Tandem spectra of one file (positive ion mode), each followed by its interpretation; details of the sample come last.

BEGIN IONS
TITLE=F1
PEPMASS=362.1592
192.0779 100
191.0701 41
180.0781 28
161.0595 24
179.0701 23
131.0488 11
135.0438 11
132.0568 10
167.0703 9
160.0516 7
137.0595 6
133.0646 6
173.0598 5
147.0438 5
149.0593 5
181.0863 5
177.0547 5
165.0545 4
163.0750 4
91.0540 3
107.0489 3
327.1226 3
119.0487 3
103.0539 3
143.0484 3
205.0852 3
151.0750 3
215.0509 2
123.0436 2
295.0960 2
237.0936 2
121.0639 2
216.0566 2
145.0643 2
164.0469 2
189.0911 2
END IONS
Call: Ion C19H24NO6+, likely [M+NH4]+ of C19H20O6; structure open. Eluted at 230 s.
Peaks:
  192.0779: C11H12O3+•
  191.0701: C11H11O3+
  181.0863: C10H13O3+
  180.0781: C10H12O3+•
  179.0701: C10H11O3+
  177.0547: C10H9O3+
  173.0598: C11H9O2+
  167.0703: C9H11O3+
  165.0545: C9H9O3+
  161.0595: C10H9O2+
  149.0593: C9H9O2+
  147.0438: C9H7O2+
  137.0595: C8H9O2+
  135.0438: C8H7O2+
  133.0646: C9H9O+
  131.0488: C9H7O+

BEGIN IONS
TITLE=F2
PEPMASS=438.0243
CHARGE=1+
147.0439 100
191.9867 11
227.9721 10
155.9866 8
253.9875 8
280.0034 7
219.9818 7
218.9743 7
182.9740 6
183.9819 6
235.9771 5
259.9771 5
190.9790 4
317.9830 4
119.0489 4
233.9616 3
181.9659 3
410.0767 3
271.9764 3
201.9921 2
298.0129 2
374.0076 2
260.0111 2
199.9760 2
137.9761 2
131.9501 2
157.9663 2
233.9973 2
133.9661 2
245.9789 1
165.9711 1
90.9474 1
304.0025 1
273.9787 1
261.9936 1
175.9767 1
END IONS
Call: Reads as inorganic or metal-containing ion. Eluted at 230 s.

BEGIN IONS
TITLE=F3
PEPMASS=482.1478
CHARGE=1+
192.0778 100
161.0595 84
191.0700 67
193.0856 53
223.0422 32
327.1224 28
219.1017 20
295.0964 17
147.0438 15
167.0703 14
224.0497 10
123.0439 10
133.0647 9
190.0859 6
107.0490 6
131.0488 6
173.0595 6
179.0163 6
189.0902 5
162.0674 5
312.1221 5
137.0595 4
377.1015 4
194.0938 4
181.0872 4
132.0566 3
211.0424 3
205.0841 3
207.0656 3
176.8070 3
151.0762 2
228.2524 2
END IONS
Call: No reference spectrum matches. Ranked ion formulas (unconfirmed): C22H28NO9S+, score 0.76. Under C22H28NO9S+: fragments: 377.1015 C22H17O6+, 327.1224 C19H19O5+, 312.1221 C18H18NO4+, 295.0964 C18H15O4+, 223.0422 C11H11O3S+, 219.1017 C13H15O3+, 193.0856 C11H13O3+, 191.0700 C11H11O3+, 190.0859 C11H12NO2+, 189.0902 C12H13O2+, 179.0163 C9H7O2S+, 173.0595 C11H9O2+, 167.0703 C9H11O3+, 161.0595 C10H9O2+, 147.0438 C9H7O2+, 137.0595 C8H9O2+, 133.0647 C9H9O+, 131.0488 C9H7O+, 123.0439 C7H7O2+, 107.0490 C7H7O+. Eluted at 231 s.

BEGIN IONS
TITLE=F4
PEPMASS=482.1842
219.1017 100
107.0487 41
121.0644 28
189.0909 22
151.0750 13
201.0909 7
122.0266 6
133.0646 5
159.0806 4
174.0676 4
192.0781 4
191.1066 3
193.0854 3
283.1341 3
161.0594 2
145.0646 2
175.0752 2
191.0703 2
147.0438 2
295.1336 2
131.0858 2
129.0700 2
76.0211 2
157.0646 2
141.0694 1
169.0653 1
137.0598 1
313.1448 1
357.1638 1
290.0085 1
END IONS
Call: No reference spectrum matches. Ranked ion formulas (unconfirmed): C23H32NO8S+, score 0.77. Under C23H32NO8S+: fragment formulas: 219.1017 C13H15O3+, 201.0909 C13H13O2+, 189.0909 C12H13O2+, 159.0806 C11H11O+, 151.0750 C9H11O2+, 133.0646 C9H9O+, 122.0266 C3H8NO2S+, 121.0644 C8H9O+, 107.0487 C7H7O+. Eluted at 233 s.

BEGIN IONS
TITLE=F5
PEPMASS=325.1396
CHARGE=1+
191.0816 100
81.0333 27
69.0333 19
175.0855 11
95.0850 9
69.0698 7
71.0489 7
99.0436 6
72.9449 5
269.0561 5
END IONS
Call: Likely Quinoxalinedione + 2Methyl +, Cc1cc2[nH]c(=O)c(=O)n(CC(O)C(O)C(O)CO)c2cc1C (C15H20N2O6, [M+H]+). Eluted at 234 s.
Ranked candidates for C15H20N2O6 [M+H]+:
  Quinoxalinedione + 2Methyl +, Cc1cc2[nH]c(=O)c(=O)n(CC(O)C(O)C(O)CO)c2cc1C, p=0.81
  not listed, p=0.19
Peaks:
  191.0816: C10H11N2O2+
  175.0855: C10H11N2O+
  99.0436: C5H7O2+
  95.0850: C7H11+
  81.0333: C5H5O+
  71.0489: C4H7O+
  69.0698: C5H9+
  69.0333: C4H5O+

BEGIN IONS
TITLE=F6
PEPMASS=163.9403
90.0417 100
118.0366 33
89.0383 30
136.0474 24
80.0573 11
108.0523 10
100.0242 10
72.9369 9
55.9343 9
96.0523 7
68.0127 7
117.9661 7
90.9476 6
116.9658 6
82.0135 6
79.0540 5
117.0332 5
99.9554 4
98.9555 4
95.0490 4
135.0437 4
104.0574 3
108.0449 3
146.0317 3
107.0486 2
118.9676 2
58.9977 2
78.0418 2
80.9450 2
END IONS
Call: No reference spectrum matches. No confident formula. Eluted at 234 s.

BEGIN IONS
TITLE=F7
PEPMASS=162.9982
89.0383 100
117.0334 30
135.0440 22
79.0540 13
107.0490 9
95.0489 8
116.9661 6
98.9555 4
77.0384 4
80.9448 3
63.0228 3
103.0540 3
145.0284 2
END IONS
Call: Reads as inorganic or metal-containing ion. A better scan would help confirm this. Eluted at 235 s.

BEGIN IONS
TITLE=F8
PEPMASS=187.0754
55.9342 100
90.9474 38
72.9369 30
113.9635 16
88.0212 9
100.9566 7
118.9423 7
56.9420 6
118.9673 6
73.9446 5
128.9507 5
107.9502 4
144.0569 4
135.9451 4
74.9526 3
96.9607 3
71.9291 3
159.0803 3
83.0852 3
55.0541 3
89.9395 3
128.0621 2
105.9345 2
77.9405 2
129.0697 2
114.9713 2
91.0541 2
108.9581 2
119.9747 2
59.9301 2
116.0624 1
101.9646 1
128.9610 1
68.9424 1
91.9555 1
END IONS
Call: Reads as inorganic or metal-containing ion. Eluted at 236 s.

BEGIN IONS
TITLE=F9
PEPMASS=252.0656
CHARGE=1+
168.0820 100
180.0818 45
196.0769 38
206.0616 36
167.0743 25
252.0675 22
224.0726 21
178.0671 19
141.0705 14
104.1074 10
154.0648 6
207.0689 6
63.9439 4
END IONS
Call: Best ion formula, uncertain: C15H10NO3+. This ion alone may not settle the call. Eluted at 237 s.

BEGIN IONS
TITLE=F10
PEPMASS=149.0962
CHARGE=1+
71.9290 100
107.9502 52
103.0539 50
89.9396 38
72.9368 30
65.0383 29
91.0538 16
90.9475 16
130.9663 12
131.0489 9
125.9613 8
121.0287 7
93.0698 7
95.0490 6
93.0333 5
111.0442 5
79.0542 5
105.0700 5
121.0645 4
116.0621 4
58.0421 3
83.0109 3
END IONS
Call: Composition C10H13O+; not identified further. Some main peaks are unassigned, so the spectrum may be mixed. Eluted at 239 s.

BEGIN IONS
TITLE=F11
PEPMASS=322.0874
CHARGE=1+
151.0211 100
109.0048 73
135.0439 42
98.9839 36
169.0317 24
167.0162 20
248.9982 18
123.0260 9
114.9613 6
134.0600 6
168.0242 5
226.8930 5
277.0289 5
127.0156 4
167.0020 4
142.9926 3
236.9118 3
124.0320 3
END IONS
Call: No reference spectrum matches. Ranked ion formulas (unconfirmed): C17H17NNaO2S+, score 0.08. Eluted at 241 s.

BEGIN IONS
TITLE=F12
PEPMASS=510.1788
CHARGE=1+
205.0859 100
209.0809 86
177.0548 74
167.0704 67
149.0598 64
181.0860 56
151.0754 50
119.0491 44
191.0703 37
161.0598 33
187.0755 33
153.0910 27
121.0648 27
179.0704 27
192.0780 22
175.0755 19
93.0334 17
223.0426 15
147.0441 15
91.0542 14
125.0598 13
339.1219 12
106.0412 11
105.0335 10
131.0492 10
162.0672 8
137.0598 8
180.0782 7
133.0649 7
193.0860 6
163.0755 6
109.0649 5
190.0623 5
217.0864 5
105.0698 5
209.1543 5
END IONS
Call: Best ion formula, uncertain: C24H32NO9S+. Eluted at 242 s.
Peaks:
  339.1219: C20H19O5+
  223.0426: C11H11O3S+
  217.0864: C13H13O3+
  209.0809: C11H13O4+
  205.0859: C12H13O3+
  193.0860: C11H13O3+
  192.0780: C11H12O3+•
  191.0703: C11H11O3+
  187.0755: C12H11O2+
  181.0860: C10H13O3+
  179.0704: C10H11O3+
  177.0548: C10H9O3+
  175.0755: C11H11O2+
  167.0704: C9H11O3+
  163.0755: C10H11O2+
  161.0598: C10H9O2+
  153.0910: C9H13O2+
  151.0754: C9H11O2+
  149.0598: C9H9O2+
  147.0441: C9H7O2+
  137.0598: C8H9O2+
  133.0649: C9H9O+
  131.0492: C9H7O+
  125.0598: C7H9O2+
  121.0648: C8H9O+
  119.0491: C8H7O+
  109.0649: C7H9O+
  106.0412: C7H6O+•
  105.0698: C8H9+
  105.0335: C7H5O+
  93.0334: C6H5O+
  91.0542: C7H7+

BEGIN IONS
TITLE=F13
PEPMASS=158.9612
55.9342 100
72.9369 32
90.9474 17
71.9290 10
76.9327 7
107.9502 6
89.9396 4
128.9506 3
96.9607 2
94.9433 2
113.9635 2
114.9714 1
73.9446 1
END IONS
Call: Reads as inorganic or metal-containing ion. Eluted at 246 s.

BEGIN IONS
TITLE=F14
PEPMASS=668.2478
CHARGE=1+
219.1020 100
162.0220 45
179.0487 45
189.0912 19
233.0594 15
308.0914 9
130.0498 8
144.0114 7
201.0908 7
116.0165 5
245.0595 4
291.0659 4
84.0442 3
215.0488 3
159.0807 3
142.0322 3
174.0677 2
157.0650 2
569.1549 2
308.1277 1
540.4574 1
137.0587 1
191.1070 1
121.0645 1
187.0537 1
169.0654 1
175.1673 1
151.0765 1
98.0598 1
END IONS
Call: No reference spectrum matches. Ranked ion formulas (unconfirmed): C30H42N3O12S+, score 0.10. Fragments with one fitting formula: 130.0498 C5H8NO3+. Eluted at 248 s.

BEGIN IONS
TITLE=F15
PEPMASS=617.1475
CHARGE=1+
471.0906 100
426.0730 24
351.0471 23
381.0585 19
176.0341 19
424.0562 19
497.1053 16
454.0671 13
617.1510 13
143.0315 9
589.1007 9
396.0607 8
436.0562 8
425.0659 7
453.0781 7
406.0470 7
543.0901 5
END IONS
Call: [M+Na]+ of C27H30O15; a weak lead is Orientin 2''-O-rhamnoside, CC1OC(OC2C(c3c(O)cc(O)c4c(=O)cc(-c5ccc(O)c(O)c5)oc34)OC(CO)C(O)C2O)C(O)C(O)C1O or something close to it. Eluted at 249 s.
Peaks:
  617.1510: C27H30NaO15+ (precursor)
  453.0781: C21H18NaO10+
  351.0471: C17H12NaO7+
  143.0315: C4H8NaO4+

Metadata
Organism: Piper
Mass spectrometer: Orbitrap ID-X
Preparation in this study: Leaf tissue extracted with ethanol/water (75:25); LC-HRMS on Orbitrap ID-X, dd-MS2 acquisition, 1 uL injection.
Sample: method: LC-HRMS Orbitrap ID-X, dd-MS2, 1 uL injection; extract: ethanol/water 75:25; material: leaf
Data set: Piper Plants LC-HRMS Screening
MassIVE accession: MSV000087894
